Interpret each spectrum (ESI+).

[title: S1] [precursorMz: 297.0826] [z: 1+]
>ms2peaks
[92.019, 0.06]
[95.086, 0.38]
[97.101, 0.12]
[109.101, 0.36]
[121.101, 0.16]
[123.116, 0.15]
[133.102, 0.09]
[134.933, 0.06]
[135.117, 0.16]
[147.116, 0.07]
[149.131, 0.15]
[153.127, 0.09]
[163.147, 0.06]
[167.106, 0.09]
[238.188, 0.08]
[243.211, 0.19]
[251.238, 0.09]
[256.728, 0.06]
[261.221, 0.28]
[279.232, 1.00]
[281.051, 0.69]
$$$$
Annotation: Reads as siloxane background ion. This scan alone may not settle the call. Confidence 0.93. Retention 14.5 min.

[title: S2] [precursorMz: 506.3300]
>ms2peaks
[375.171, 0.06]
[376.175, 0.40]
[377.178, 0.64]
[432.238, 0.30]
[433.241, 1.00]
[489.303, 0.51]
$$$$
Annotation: Mass differences fit NH3 to 489.303. Ranked ion formulas (unconfirmed): C29H48NO4S+ (score 0.47, explains 53%). Retention 13.8 min.

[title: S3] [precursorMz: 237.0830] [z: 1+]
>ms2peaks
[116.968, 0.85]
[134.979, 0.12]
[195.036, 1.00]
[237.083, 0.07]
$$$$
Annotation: Probably not a sample metabolite as such: calcium adduct ion, CaC8H21O3S+. Confidence 0.93. Retention 12.9 min.

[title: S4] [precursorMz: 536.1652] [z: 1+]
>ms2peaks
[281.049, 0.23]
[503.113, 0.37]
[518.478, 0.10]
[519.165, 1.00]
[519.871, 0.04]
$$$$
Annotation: Reads as siloxane background ion. This scan alone may not settle the call. Confidence 0.93. Retention 13.6 min.

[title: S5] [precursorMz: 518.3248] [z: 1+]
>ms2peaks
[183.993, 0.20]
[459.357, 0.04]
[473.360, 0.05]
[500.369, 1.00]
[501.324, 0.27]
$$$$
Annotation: Composition C26H49NO7P+; not identified further. This scan alone may not settle the call. Some main peaks are unassigned, so the spectrum may be mixed. Retention 13.0 min.

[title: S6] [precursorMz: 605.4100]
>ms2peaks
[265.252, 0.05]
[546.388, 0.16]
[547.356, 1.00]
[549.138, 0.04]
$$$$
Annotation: Ranked ion formulas (unconfirmed): C41H53N2O2+ (score 0.14, explains 60%). Retention 13.9 min.

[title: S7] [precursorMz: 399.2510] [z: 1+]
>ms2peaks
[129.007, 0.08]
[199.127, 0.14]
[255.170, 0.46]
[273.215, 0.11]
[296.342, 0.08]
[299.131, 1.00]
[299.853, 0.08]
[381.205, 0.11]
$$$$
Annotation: Tentative composition C18H40O7P+. This scan alone may not settle the call. Some main peaks are unassigned, so the spectrum may be mixed. Retention 13.1 min.

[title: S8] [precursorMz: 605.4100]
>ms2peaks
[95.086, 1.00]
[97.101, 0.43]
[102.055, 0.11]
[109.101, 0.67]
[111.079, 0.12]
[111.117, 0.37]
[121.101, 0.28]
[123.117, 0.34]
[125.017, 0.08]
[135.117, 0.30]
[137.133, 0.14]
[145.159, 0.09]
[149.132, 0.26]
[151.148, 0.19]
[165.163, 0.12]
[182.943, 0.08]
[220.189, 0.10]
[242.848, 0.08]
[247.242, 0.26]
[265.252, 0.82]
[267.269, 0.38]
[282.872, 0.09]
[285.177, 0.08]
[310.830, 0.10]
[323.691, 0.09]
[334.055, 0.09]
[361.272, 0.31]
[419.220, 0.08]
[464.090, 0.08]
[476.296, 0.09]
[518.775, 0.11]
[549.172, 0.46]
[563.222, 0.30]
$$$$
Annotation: Fragments with one fitting formula: 109.101 C8H13+, 97.101 C7H13+, 95.086 C7H11+. Retention 12.7 min.

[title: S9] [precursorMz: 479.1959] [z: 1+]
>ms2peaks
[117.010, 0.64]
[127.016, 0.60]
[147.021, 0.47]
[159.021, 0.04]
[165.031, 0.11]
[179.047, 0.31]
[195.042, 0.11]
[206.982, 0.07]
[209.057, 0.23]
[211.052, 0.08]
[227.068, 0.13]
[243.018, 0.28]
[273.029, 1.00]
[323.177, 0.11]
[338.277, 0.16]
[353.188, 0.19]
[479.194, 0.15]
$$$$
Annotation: C21H37O8P2+; most likely C21H36O8P2 as [M+H]+. No structure assigned. Confidence 0.81. Retention 14.6 min.
Chance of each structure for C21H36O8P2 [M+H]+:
- 0.13 COP(=O)(OC)OCC1(CO)COP(Oc2ccc(C(C)(C)C)cc2C(C)(C)C)OC1 (in silico)
- 0.87 none of these

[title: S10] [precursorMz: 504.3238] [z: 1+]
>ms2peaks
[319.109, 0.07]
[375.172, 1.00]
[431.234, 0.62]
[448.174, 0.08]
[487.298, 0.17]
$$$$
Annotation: Mass differences fit NH3 to 487.298. Fragment formulas: 487.298 C29H44O4P+, 431.234 C25H36O4P+, 375.172 C21H28O4P+, 319.109 C17H20O4P+. Tentative composition C29H47NO4P+. Confidence 0.59. Retention 13.4 min.
Chance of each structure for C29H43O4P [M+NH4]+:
- 0.29 CC(C)(C)c1cc2c(c(C(C)(C)C)c1)OP(=O)(O)Oc1c(cc(C(C)(C)C)cc1C(C)(C)C)C2
- 0.71 none of these

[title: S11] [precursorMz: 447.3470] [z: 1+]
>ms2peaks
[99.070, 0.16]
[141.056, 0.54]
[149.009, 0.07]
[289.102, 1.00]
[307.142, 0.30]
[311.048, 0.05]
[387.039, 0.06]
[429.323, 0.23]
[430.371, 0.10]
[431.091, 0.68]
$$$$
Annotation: Composition C28H47O4+; not identified further. This scan alone may not settle the call. Some main peaks are unassigned, so the spectrum may be mixed. Retention 13.3 min.

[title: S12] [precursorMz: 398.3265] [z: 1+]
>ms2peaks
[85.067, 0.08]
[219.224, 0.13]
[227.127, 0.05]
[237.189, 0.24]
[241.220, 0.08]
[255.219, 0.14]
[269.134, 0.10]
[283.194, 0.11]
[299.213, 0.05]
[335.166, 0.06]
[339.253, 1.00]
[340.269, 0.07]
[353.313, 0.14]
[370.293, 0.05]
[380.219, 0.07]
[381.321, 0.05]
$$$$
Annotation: Mass differences fit C3H9N to 339.253. Tentative composition C23H44NO4+. Likely class: Fatty Acyls. Confidence 0.80. Retention 14.4 min.

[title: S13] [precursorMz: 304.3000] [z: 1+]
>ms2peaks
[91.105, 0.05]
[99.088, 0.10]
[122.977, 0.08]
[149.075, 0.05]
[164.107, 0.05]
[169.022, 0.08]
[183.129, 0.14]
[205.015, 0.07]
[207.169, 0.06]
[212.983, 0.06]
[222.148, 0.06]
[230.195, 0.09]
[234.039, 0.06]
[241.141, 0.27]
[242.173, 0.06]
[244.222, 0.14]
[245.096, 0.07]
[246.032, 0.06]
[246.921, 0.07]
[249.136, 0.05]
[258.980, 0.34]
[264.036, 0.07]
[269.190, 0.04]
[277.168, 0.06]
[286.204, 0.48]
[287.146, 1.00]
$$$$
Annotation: Tentative composition C21H38N+. This scan alone may not settle the call. Some main peaks are unassigned, so the spectrum may be mixed. Retention 13.1 min.

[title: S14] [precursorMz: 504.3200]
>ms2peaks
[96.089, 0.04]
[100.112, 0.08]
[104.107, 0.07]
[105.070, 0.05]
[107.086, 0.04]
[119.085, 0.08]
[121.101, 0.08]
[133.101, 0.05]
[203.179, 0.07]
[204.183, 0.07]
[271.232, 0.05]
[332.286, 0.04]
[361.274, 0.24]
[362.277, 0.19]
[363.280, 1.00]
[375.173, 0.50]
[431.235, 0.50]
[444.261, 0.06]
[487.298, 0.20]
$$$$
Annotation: Peaks explained: 431.235 C25H36O4P+, 375.173 C21H28O4P+. Tentative composition C29H47NO4P+. Confidence 0.67. Retention 14.5 min.
Chance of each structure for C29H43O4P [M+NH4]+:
- 0.33 CC(C)(C)c1cc2c(c(C(C)(C)C)c1)OP(=O)(O)Oc1c(cc(C(C)(C)C)cc1C(C)(C)C)C2
- 0.04 COP1(=O)Oc2c(cc(C(C)(C)C)cc2C(C)(C)C)-c2cc(C(C)(C)C)cc(C(C)(C)C)c2O1
- 0.63 none of these

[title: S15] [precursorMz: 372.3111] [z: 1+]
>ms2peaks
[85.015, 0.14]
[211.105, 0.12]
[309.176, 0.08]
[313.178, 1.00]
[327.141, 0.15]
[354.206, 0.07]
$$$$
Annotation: Composition C21H42NO4+; not identified further. This scan alone may not settle the call. Some main peaks are unassigned, so the spectrum may be mixed. Retention 13.0 min.

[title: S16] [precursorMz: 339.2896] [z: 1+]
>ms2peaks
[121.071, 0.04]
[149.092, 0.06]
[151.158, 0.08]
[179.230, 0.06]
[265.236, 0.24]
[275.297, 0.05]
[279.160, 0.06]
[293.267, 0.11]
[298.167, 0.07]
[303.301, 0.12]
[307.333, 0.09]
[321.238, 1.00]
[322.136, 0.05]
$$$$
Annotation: Composition C21H39O3+; not identified further. This scan alone may not settle the call. Some main peaks are unassigned, so the spectrum may be mixed. Retention 13.3 min.

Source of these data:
Species: Mus musculus
Mass spectrometer: LTQ Orbitrap Velos
Preparation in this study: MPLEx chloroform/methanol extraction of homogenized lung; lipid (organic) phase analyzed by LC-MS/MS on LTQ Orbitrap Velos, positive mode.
This injection: material: lung; time: 1 days; method: lipidomics LC-MS/MS positive mode, LTQ Orbitrap Velos
Data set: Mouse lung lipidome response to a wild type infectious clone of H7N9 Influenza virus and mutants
